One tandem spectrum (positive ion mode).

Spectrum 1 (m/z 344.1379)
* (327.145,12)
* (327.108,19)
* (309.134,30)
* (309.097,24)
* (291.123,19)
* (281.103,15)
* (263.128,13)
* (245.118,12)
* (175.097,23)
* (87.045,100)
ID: Small ions: 87.045 C4H7O2+. Retention time: 3.1 min.

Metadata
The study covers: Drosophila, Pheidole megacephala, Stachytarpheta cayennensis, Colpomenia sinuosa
Instrument: Q Exactive
Preparation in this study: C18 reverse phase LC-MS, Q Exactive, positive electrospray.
This injection: material: seawater dissolved organic matter; method: C18 reverse phase, positive mode, Q Exactive; extract: methanol (100%); latitude and longitude as deposited: 21.59 N, 157.96 W
Title: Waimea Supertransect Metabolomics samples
